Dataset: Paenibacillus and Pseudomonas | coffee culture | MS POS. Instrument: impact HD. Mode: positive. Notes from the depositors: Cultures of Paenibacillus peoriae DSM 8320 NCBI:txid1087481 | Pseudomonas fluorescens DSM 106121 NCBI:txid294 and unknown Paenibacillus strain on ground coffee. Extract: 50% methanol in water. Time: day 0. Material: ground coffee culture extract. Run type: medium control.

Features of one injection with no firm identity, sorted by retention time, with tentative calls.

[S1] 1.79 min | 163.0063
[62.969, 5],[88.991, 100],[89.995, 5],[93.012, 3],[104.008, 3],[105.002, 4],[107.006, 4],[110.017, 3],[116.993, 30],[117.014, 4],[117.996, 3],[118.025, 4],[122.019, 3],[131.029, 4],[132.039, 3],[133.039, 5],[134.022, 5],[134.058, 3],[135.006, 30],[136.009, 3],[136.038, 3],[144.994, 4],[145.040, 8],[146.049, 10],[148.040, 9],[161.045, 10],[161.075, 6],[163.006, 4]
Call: Likely metal adduct ion.

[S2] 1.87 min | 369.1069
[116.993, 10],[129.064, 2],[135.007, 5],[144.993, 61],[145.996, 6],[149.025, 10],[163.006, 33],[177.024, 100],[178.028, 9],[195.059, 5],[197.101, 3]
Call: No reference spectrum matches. Ranked ion formulas (unconfirmed): C17H16F3N2O4+ 0.19.

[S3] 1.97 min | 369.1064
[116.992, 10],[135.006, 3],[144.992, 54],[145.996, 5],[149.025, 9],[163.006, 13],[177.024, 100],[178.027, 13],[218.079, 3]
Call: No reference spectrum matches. Ranked ion formulas (unconfirmed): C17H16F3N2O4+ 0.19.

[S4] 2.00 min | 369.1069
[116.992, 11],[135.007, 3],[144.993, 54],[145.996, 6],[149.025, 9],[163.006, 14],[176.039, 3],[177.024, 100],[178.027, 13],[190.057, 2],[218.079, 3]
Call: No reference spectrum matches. Ranked ion formulas (unconfirmed): C17H16F3N2O4+ 0.20.

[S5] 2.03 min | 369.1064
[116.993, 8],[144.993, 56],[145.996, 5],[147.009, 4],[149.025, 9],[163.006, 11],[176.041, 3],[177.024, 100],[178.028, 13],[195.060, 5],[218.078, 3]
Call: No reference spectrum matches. Ranked ion formulas (unconfirmed): C17H16F3N2O4+ 0.19.

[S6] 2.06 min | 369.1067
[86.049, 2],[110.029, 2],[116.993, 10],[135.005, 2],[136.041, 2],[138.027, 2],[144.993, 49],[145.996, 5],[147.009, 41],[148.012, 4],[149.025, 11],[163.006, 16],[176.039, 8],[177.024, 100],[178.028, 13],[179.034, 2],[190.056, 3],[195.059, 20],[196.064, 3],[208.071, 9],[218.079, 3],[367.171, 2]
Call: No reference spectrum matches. Ranked ion formulas (unconfirmed): C17H16F3N2O4+ 0.19.

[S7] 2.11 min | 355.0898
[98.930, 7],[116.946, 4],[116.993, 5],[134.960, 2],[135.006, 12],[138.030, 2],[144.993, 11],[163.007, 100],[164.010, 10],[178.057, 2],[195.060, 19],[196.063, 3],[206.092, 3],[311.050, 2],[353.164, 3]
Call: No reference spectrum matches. Ranked ion formulas (unconfirmed): C14H19N4O3S2+ 0.08.

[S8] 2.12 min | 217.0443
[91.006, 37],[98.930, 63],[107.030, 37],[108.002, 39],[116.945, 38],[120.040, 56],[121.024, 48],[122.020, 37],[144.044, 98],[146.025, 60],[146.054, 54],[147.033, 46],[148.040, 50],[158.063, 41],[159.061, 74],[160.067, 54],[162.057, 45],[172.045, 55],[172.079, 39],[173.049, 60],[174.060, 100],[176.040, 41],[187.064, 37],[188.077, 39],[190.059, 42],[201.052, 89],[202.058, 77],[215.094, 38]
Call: Likely inorganic or metal-containing ion. This scan alone may not settle the call.

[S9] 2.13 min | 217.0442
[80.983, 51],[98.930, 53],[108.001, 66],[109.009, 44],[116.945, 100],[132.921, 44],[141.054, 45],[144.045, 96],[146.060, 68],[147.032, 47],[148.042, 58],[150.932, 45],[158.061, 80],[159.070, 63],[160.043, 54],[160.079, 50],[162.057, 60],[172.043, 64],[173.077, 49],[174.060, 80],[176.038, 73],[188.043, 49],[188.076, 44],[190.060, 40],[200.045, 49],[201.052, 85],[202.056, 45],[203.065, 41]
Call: Likely inorganic or metal-containing ion. This scan alone may not settle the call.

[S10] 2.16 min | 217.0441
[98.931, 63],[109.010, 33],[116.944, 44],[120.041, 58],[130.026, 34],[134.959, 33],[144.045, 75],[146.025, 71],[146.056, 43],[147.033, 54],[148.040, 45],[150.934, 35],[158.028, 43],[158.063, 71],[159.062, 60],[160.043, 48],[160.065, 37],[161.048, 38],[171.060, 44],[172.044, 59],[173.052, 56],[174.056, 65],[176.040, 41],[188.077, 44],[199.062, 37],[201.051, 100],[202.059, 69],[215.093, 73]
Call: Likely inorganic or metal-containing ion. This scan alone may not settle the call.

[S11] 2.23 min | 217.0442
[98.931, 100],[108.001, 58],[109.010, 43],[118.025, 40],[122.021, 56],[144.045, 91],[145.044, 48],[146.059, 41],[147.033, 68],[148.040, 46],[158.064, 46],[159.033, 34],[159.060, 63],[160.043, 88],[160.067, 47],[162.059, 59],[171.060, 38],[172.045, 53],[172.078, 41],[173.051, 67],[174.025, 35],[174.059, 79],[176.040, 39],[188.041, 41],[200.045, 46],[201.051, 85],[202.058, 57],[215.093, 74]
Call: Likely inorganic or metal-containing ion. This scan alone may not settle the call.

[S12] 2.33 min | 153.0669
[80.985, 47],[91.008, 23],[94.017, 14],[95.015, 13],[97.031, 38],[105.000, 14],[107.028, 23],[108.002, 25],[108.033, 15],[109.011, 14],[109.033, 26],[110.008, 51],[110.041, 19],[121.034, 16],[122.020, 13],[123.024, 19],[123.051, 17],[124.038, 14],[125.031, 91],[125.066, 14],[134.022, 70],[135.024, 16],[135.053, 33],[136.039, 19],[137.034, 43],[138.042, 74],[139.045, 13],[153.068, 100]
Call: Ion formula probably C7H9N2O2+. This scan alone may not settle the call.

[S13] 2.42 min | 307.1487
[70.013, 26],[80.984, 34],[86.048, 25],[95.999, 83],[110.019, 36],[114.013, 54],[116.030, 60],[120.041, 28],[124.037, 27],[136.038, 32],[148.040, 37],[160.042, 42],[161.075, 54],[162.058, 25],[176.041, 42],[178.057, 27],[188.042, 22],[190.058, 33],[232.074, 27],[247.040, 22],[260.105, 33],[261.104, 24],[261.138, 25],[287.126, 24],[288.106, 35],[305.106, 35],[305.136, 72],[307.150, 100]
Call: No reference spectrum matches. Formula: undetermined. Neutral losses: C2H6O to 261.104.

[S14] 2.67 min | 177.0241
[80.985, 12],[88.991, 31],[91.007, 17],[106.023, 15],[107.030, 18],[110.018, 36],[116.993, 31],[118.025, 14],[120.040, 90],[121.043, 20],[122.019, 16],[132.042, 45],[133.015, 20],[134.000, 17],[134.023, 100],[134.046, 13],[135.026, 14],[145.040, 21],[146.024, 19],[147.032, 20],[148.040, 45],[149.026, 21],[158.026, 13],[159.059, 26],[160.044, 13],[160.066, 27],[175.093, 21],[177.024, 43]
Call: Probably not a sample metabolite as such: calcium adduct ion, CaC5H12NOCl+.

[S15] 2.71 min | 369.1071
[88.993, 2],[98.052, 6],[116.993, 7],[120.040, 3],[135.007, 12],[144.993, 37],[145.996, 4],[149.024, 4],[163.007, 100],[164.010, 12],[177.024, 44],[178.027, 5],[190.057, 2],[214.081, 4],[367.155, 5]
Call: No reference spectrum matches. Ranked ion formulas (unconfirmed): C17H16F3N2O4+ 0.19.
